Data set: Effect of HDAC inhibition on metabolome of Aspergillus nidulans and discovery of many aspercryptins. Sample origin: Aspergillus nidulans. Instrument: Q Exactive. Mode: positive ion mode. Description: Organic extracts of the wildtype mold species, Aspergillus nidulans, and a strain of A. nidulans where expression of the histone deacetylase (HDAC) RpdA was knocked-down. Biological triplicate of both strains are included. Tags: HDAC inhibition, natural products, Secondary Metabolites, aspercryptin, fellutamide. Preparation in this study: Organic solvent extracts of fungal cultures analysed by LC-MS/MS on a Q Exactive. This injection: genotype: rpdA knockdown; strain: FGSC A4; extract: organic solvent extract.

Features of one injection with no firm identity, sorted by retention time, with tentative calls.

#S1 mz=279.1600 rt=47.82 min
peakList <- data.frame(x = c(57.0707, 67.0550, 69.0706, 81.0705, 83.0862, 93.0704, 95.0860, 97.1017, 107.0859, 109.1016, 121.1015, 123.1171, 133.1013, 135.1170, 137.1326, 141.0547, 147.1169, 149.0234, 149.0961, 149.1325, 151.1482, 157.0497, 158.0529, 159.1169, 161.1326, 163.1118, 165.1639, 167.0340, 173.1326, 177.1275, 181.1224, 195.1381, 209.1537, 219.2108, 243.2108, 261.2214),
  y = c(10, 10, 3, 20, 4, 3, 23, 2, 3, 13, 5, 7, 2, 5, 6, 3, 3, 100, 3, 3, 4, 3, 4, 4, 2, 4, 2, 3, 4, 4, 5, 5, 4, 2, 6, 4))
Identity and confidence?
Likely formula C16H22O4 ([M+H]+, ion C16H23O4+).
Possible structures for C16H22O4 [M+H]+ (probability): Dibutyl phthalate, CCCCOC(=O)c1ccccc1C(=O)OCCCC, p=0.30; Diisobutyl phthalate, CC(C)COC(=O)c1ccccc1C(=O)OCC(C)C, p=0.06; not listed, p=0.64
Peaks: 57.0707 C4H9+; 67.0550 C5H7+; 81.0705 C6H9+; 95.0860 C7H11+; 109.1016 C8H13+; 121.1015 C9H13+; 123.1171 C9H15+; 135.1170 C10H15+; 137.1326 C10H17+; 149.0234 C8H5O3+; 159.1169 C12H15+; 163.1118 C11H15O+; 177.1275 C12H17O+; 181.1224 C11H17O2+ loss of C5H6O2; 195.1381 C12H19O2+ loss of C4H4O2

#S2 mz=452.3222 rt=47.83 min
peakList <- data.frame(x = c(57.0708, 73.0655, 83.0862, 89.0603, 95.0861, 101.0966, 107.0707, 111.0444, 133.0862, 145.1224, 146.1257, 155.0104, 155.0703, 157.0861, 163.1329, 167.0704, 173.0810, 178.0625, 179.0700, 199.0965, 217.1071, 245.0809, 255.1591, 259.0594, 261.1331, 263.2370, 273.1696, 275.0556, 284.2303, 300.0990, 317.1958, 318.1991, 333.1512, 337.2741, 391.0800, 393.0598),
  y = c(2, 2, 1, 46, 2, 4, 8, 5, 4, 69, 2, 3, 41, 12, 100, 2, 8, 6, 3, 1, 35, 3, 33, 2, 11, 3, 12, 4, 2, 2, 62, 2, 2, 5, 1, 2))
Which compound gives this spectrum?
Likely Bis[2-(2-butoxyethoxy)ethyl] hexandioate, CCCCOCCOCCOC(=O)CCCCC(=O)OCCOCCOCCCC (C22H42O8, [M+NH4]+).
Possible structures for C22H42O8 [M+NH4]+ (probability): Bis[2-(2-butoxyethoxy)ethyl] hexandioate, CCCCOCCOCCOC(=O)CCCCC(=O)OCCOCCOCCCC, p=0.71; bis[2-[2-(2-methylpropoxy)ethoxy]ethyl] hexanedioate, CC(C)COCCOCCOC(=O)CCCCC(=O)OCCOCCOCC(C)C, p=0.07; bis[2-(2-butoxyethoxy)ethyl] 3-methylpentanedioate, CCCCOCCOCCOC(=O)CC(C)CC(=O)OCCOCCOCCCC, p=0.03; not listed, p=0.19
Peaks: 89.0603 C4H9O2+; 107.0707 C4H11O3+; 111.0444 C6H7O2+; 133.0862 C6H13O3+; 145.1224 C8H17O2+ (*CCOCCOCCCC); 155.0703 C8H11O3+; 157.0861 C8H13O3+; 163.1329 C8H19O3+ (*OCCOCCOCCCC); 173.0810 C8H13O4+; 217.1071 C10H17O5+; 337.2741 C21H37O3+

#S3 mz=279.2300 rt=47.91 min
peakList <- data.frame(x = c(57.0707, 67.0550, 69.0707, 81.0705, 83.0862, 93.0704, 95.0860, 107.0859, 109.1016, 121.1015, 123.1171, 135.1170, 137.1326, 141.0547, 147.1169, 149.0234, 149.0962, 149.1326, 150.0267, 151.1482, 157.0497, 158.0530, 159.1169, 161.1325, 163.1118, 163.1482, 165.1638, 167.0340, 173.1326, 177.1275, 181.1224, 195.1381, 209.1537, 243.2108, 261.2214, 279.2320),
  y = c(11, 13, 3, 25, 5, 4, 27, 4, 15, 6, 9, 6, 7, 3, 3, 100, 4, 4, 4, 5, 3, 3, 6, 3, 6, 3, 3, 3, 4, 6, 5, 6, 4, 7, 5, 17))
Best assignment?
Tentative composition C18H31O2+.

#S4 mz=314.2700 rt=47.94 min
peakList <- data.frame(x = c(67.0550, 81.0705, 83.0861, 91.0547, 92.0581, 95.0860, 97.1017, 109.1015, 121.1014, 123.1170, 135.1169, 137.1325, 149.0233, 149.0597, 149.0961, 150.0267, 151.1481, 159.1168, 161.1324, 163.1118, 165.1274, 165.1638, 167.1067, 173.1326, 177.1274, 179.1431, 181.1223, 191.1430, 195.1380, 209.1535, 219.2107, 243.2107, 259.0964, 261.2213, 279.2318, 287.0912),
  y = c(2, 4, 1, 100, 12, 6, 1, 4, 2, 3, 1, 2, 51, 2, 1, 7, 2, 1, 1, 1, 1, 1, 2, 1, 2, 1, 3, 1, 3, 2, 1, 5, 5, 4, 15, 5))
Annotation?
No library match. Formula: undetermined. Low-mass fragments fit 95.0860 C7H11+, 91.0547 C7H7+. Often a marker: 91.0547 (benzyl or tropylium); isomers are possible.

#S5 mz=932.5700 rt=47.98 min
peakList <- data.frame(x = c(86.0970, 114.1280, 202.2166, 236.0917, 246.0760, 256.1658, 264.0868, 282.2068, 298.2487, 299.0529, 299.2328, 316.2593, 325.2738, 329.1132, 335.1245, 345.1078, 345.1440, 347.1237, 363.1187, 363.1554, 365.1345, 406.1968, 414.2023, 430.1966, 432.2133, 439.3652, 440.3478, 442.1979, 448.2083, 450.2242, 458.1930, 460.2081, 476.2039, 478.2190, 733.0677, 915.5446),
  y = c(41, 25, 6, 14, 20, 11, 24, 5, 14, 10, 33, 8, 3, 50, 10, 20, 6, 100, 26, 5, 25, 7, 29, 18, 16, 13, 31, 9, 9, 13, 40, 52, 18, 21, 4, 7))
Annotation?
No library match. Formula: undetermined. Low-mass fragments fit 114.1280 C7H16N+, 86.0970 C5H12N+. Often a marker: 86.0970 (leucine or isoleucine immonium); isomers are possible.

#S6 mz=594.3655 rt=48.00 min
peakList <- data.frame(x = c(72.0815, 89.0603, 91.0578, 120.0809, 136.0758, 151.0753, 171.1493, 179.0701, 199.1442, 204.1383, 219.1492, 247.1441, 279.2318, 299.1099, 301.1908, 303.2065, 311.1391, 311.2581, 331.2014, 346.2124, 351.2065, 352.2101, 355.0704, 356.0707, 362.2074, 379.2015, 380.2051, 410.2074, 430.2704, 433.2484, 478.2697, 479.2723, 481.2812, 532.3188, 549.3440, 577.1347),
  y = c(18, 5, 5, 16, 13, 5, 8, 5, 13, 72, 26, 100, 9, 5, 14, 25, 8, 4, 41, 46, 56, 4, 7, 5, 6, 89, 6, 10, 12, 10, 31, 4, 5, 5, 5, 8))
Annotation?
Tentative composition C33H48N5O5+. This ion alone may not settle the call.
Peaks: 72.0815 C4H10N+; 120.0809 C8H10N+; 136.0758 C8H10NO+; 151.0753 C9H11O2+; 171.1493 C9H19N2O+; 179.0701 C10H11O3+; 199.1442 C10H19N2O2+; 204.1383 C13H18NO+; 219.1492 C13H19N2O+; 247.1441 C14H19N2O2+; 279.2318 C18H31O2+; 303.2065 C18H27N2O2+; 311.1391 C18H19N2O3+; 311.2581 C19H35O3+; 346.2124 C19H28N3O3+; 362.2074 C19H28N3O4+; 410.2074 C23H28N3O4+; 430.2704 C24H36N3O4+; 478.2697 C28H36N3O4+; 481.2812 C27H37N4O4+; 532.3188 C32H42N3O4+ loss of CH6N2O; 549.3440 C32H45N4O4+ loss of CH3NO

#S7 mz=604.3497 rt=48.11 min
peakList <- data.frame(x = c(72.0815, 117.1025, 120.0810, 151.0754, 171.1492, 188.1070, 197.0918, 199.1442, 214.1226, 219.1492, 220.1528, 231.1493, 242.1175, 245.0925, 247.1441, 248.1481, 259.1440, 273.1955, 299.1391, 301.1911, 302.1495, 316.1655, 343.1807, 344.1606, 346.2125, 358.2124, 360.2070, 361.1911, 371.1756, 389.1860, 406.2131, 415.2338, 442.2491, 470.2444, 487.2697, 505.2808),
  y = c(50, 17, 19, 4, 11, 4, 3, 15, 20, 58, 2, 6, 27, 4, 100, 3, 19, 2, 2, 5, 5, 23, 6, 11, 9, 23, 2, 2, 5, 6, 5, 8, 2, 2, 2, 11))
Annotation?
Tentatively Nidulanin A, C=CC(C)(C)Nc1ccccc1C(=O)CC1NC(=O)C(C(C)C)NC(=O)C(C(C)C)NC(=O)C(Cc2ccccc2)NC1=O or a related isomer (C34H45N5O5, [M+H]+). Class: Carboxylic acids and derivatives.
Possible structures for C34H45N5O5 [M+H]+ (probability): Nidulanin A, C=CC(C)(C)Nc1ccccc1C(=O)CC1NC(=O)C(C(C)C)NC(=O)C(C(C)C)NC(=O)C(Cc2ccccc2)NC1=O, p=0.57; C=CC(C)(C)Nc1ccccc1C(=O)CC1NC(=O)C(Cc2ccccc2)NC(=O)C(C(C)C)NC(=O)C(C(C)C)NC1=O, p=0.05; not listed, p=0.38
Peaks: 72.0815 C4H10N+; 117.1025 C5H13N2O+; 120.0810 C8H10N+; 171.1492 C9H19N2O+; 188.1070 C12H14NO+; 199.1442 C10H19N2O2+; 214.1226 C14H16NO+; 219.1492 C13H19N2O+; 231.1493 C14H19N2O+; 242.1175 C15H16NO2+; 247.1441 C14H19N2O2+; 259.1440 C15H19N2O2+; 301.1911 C18H25N2O2+; 302.1495 C16H20N3O3+; 316.1655 C17H22N3O3+; 343.1807 C23H23N2O+; 344.1606 C18H22N3O4+; 346.2125 C19H28N3O3+; 358.2124 C20H28N3O3+; 371.1756 C24H23N2O2+; 389.1860 C24H25N2O3+; 406.2131 C24H28N3O3+; 415.2338 C22H31N4O4+; 505.2808 C29H37N4O4+ loss of C5H9NO

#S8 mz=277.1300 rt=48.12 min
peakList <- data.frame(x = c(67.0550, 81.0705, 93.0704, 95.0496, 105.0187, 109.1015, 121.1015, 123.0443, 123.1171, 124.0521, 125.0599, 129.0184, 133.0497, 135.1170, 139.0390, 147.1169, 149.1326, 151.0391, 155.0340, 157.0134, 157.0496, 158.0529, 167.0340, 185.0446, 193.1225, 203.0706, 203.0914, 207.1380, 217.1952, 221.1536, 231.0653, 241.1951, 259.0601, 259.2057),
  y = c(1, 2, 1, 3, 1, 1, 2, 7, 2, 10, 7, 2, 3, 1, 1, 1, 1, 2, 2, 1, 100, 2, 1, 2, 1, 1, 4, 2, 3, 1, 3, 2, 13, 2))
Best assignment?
Tentatively Triethyl citrate, CCOC(=O)CC(O)(CC(=O)OCC)C(=O)OCC or a related isomer (C12H20O7, [M+H]+).
Possible structures for C12H20O7 [M+H]+ (probability): Triethyl citrate, CCOC(=O)CC(O)(CC(=O)OCC)C(=O)OCC, p=0.12; not listed, p=0.88
Peaks: 123.0443 C7H7O2+; 124.0521 C7H8O2+•; 125.0599 C7H9O2+; 157.0496 C7H9O4+

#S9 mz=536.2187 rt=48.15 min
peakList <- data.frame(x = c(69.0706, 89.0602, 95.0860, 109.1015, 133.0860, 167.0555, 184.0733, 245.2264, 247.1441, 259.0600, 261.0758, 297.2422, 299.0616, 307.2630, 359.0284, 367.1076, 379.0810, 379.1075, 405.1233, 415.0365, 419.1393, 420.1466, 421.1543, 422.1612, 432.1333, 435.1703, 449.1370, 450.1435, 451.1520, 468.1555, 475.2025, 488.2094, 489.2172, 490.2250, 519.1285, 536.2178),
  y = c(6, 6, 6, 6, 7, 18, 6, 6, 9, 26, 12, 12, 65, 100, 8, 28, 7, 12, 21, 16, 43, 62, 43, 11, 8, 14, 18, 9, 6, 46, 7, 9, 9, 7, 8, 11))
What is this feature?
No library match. Formula: undetermined. Losses from the precursor: C5H8 to 468.1555. Low-mass fragments fit 109.1015 C8H13+, 95.0860 C7H11+, 89.0602 C4H9O2+, 69.0706 C5H9+.

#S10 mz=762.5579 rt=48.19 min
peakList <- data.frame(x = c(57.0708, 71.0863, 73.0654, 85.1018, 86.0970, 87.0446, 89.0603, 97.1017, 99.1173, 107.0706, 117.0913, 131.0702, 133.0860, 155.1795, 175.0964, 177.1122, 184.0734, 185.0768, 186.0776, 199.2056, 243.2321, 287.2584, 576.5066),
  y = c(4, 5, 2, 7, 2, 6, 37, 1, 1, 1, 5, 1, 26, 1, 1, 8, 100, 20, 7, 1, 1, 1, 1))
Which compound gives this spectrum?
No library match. Formula: undetermined. Low-mass fragments fit 89.0603 C4H9O2+, 87.0446 C4H7O2+, 85.1018 C6H13+. Often a marker: 89.0603 (polyethylene glycol unit); isomers are possible.

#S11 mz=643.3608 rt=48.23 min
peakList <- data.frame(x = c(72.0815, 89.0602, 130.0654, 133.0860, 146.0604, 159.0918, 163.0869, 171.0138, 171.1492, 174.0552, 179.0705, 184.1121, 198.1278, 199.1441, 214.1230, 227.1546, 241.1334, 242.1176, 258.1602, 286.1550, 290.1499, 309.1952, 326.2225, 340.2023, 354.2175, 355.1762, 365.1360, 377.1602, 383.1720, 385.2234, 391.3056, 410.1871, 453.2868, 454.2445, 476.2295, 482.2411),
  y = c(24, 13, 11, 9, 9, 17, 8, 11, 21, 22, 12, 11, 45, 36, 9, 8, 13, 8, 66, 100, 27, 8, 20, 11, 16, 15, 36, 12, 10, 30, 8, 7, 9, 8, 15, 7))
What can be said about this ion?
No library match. Formula: undetermined. Low-mass fragments fit 159.0918 C10H11N2+, 130.0654 C9H8N+, 89.0602 C4H9O2+, 72.0815 C4H10N+. Often a marker: 159.0918 (tryptophan immonium); isomers are possible.

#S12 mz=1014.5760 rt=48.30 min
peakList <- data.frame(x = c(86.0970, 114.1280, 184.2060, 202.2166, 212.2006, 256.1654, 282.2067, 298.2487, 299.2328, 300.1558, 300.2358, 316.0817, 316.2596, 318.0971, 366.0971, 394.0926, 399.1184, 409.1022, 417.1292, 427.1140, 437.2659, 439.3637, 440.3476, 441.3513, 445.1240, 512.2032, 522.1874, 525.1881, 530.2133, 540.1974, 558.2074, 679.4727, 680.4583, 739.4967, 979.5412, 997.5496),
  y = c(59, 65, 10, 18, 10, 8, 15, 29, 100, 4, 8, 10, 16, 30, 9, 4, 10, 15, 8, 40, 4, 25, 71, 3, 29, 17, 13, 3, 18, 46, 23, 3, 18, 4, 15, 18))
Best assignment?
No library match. Formula: undetermined. Losses from the precursor: NH3 to 997.5496, H2O + NH3 to 979.5412. Low-mass fragments fit 114.1280 C7H16N+, 86.0970 C5H12N+. Often a marker: 86.0970 (leucine or isoleucine immonium); isomers are possible.

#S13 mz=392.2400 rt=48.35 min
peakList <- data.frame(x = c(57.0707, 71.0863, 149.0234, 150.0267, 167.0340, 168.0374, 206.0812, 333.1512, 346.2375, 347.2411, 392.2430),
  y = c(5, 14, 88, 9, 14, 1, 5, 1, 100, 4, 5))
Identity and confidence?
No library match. Formula candidates: C20H35NNaO5+, score 0.11. Low-mass fragments fit 71.0863 C5H11+.

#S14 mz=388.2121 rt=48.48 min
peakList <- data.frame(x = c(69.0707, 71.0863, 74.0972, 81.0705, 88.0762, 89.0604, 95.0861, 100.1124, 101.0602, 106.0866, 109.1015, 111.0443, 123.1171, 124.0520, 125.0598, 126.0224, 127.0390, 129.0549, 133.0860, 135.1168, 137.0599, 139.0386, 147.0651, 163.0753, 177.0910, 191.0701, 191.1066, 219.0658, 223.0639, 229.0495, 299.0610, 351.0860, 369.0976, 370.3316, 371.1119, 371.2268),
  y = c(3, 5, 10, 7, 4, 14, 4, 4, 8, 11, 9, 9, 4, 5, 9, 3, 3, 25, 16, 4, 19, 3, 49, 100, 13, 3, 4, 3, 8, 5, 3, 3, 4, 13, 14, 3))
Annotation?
Likely formula C22H29NO5 ([M+H]+, ion C22H30NO5+).
Peaks: 71.0863 C5H11+; 74.0972 C4H12N+; 81.0705 C6H9+; 88.0762 C4H10NO+; 101.0602 C5H9O2+; 106.0866 C4H12NO2+; 109.1015 C8H13+; 111.0443 C6H7O2+; 123.1171 C9H15+; 125.0598 C7H9O2+; 129.0549 C6H9O3+; 135.1168 C10H15+; 137.0599 C8H9O2+; 147.0651 C6H11O4+; 163.0753 C10H11O2+; 177.0910 C11H13O2+; 191.1066 C12H15O2+; 229.0495 C13H9O4+

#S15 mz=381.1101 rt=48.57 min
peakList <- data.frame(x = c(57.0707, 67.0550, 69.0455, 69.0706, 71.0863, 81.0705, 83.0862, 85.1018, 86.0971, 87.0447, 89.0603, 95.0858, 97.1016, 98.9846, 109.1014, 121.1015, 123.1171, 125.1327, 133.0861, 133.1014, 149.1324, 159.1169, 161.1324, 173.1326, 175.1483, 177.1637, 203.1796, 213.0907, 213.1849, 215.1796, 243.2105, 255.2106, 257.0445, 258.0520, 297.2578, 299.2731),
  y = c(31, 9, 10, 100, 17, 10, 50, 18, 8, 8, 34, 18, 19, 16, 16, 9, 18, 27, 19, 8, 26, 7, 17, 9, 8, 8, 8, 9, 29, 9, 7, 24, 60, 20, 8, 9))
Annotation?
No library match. Formula candidates: C18H22O7P+, score 0.16. Low-mass fragments fit 173.1326 C13H17+, 161.1324 C12H17+, 159.1169 C12H15+, 149.1324 C11H17+, 133.1014 C10H13+, 125.1327 C9H17+, 123.1171 C9H15+, 121.1015 C9H13+, 109.1014 C8H13+, 97.1016 C7H13+, 95.0858 C7H11+, 89.0603 C4H9O2+, 87.0447 C4H7O2+, 86.0971 C5H12N+, 85.1018 C6H13+, 83.0862 C6H11+, 81.0705 C6H9+, 71.0863 C5H11+, 69.0706 C5H9+, 69.0455 C3H5N2+, 67.0550 C5H7+, 57.0707 C4H9+. Often a marker: 89.0603 (polyethylene glycol unit); isomers are possible.
